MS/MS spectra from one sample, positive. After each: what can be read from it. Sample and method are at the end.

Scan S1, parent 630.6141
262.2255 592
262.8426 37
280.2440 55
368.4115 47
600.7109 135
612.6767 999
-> The ion is C42H80NO2+. This scan alone may not settle the call. Much of the strong signal is not assigned to this ion. RT 63.0 min.

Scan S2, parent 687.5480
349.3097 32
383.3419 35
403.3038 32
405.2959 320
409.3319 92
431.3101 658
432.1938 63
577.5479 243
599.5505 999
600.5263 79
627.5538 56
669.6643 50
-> Tentative composition C41H76NaO6+. RT 63.5 min.

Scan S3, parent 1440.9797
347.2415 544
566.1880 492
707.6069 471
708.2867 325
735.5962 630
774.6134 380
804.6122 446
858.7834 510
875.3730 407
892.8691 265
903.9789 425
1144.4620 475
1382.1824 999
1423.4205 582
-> Tentative composition C79H144NO17P2+. Much of the strong signal is not assigned to this ion. RT 62.5 min.

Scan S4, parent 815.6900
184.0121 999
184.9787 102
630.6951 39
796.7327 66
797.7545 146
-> Likely the lipid SM 42:1;O2 (C47H95N2O6P, [M+H]+). This scan alone may not settle the call. (p = 0.73). RT 63.8 min.

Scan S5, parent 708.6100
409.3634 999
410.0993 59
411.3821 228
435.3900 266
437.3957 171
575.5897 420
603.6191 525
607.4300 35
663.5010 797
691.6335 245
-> The ion is C43H82NO6+. This scan alone may not settle the call. RT 63.5 min.

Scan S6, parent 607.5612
95.0852 404 C7H11+
97.1008 224 C7H13+
109.1007 294 C8H13+
111.1163 127 C8H15+
123.1162 178 C9H15+
125.1319 25 C9H17+
137.1318 89 C10H17+
151.1473 34 C11H19+
165.1626 17 C12H21+
193.1944 13
249.2563 45 C18H33+
267.2667 148 C18H35O+
495.2630 28
607.5621 999 C39H75O4+ (precursor)
-> The ion is C39H75O4+. Class: Glycerolipids. (p = 1.00). RT 63.7 min.

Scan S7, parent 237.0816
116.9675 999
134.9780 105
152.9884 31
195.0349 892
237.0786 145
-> Likely calcium adduct ion: CaC8H21O3S+. (p = 0.93). RT 63.4 min.

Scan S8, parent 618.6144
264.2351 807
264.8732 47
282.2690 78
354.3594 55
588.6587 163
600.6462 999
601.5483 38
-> The ion is C41H80NO2+. This scan alone may not settle the call. Much of the strong signal is not assigned to this ion. RT 63.3 min.

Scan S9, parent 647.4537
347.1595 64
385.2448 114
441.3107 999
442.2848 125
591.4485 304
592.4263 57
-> Tentative composition C42H64O3P+. This scan alone may not settle the call. RT 63.6 min.

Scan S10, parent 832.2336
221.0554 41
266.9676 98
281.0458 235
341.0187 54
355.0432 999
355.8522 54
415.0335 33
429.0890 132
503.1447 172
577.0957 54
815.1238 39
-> Reads as siloxane background ion. This scan alone may not settle the call. (p = 0.93). RT 63.7 min.

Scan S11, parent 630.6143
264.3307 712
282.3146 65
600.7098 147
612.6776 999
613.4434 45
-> The ion is C42H80NO2+. This scan alone may not settle the call. Much of the strong signal is not assigned to this ion. RT 62.0 min.

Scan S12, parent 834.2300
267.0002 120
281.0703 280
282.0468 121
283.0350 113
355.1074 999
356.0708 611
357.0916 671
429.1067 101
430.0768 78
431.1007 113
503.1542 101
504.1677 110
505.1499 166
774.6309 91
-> Reads as siloxane background ion. This scan alone may not settle the call. (p = 0.91). RT 63.7 min.

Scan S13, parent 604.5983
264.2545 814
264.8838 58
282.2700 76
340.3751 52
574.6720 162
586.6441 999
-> The ion is C40H78NO2+. This scan alone may not settle the call. Much of the strong signal is not assigned to this ion. RT 62.1 min.

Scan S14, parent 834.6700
446.3332 148
649.6654 138
652.6542 58 C42H86NO3+
747.5220 61
774.6113 213
775.6487 211
776.6788 999
816.7406 56
-> Tentatively the lipid HexCer 42:1;O2 (C48H93NO8, [M+Na]+). This ion alone may not settle the call. (p = 0.63). RT 61.9 min.

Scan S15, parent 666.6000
311.2973 117
313.3375 56
339.3036 631 C25H39+
367.3433 797
368.2554 37
393.3354 42 C25H45O3+
422.5116 50
603.5855 57
610.4984 83
621.4989 64
631.5879 999 C41H77NO3+•
632.2957 37
648.6779 429
649.6504 963
-> Tentative composition C41H80NO5+. (p = 0.54). RT 61.9 min.

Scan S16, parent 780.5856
361.2902 118
364.2808 73
389.3374 407 C26H45O2+
390.2968 47 C24H40NO3+
392.3296 999 C28H42N+
393.2651 32
417.3152 44 C30H41O+
420.3466 571 C26H46NO3+
639.6232 120
655.6982 164
656.6842 63
721.5814 87
737.6384 385
762.6533 257
-> Tentative composition C45H83NO7P+. Class: Glycerophospholipids. (p = 0.76). RT 62.0 min.

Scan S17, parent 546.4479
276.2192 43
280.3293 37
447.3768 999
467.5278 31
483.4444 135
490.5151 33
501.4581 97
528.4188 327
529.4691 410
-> Tentative composition C34H60NO4+. This scan alone may not settle the call. RT 64.1 min.

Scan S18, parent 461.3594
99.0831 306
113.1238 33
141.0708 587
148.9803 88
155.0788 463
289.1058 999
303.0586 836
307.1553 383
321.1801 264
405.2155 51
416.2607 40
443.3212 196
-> The ion is C29H49O4+. This scan alone may not settle the call. Much of the strong signal is not assigned to this ion. RT 64.1 min.

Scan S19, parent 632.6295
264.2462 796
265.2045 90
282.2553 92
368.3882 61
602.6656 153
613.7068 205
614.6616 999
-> The ion is C42H82NO2+. This scan alone may not settle the call. Much of the strong signal is not assigned to this ion. RT 61.9 min.

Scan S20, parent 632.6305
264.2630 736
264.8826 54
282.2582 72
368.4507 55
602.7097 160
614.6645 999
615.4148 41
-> Tentative composition C42H82NO2+. This scan alone may not settle the call. Much of the strong signal is not assigned to this ion. RT 64.2 min.

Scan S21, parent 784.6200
184.0245 116
364.2824 108 C22H38NO3+
390.3328 999 C25H44NO2+
392.3402 456
393.3857 196
395.3852 304 C26H51O2+
421.4047 66
446.3975 274 C29H52NO2+
599.6688 62
601.5997 95
643.6962 343
724.6523 126
725.6108 751
766.6737 307
-> The ion is C45H87NO7P+. Class: Glycerophospholipids. This scan alone may not settle the call. (p = 0.94). RT 62.5 min.

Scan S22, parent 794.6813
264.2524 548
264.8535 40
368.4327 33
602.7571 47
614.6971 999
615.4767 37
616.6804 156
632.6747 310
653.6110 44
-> The ion is C48H92NO7+. This scan alone may not settle the call. RT 61.8 min.

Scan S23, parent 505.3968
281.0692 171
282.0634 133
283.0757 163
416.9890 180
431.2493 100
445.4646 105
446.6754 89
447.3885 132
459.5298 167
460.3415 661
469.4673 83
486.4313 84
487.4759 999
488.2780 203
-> Tentative composition C30H53N2O4+. This scan alone may not settle the call. Much of the strong signal is not assigned to this ion. RT 64.1 min.

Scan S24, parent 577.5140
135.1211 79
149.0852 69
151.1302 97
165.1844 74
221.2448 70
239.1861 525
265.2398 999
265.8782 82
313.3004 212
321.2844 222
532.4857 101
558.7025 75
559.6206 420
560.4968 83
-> The ion is C37H69O4+. This scan alone may not settle the call. RT 63.5 min.

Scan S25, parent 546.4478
430.3600 34
447.3593 999 C32H47O+ (C2H13NO3 lost)
458.5044 32
465.3199 63
483.4128 137
486.5443 58
487.4192 38
488.4522 40
501.4063 85
510.5621 43
511.4780 41
528.3560 637
529.4468 730 C34H59NO3+•
-> Tentative composition C34H60NO4+. (p = 0.75). RT 62.7 min.

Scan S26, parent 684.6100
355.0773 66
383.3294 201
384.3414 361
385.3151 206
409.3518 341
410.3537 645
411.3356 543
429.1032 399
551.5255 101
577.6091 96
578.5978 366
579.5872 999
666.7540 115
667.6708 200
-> Tentative composition C41H82NO6+. RT 63.3 min.

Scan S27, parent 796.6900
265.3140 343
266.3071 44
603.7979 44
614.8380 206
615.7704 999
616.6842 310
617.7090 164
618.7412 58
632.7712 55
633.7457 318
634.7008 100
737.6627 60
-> Tentative composition C48H92NO7+. The selected precursor is its M+2 isotope peak. RT 61.9 min.

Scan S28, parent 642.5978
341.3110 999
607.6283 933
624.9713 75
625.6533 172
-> Tentative composition C39H80NO5+. RT 63.7 min.

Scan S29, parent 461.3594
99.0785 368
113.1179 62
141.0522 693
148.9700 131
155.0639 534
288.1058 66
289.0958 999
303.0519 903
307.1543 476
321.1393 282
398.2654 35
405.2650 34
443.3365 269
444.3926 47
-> The ion is C29H49O4+. This scan alone may not settle the call. Much of the strong signal is not assigned to this ion. RT 62.5 min.

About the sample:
Species: Mus musculus
Mass spectrometer: LTQ Orbitrap Velos
Run details: material: lung; method: lipidomics LC-MS/MS positive mode, LTQ Orbitrap Velos; time: 7 days
Dataset: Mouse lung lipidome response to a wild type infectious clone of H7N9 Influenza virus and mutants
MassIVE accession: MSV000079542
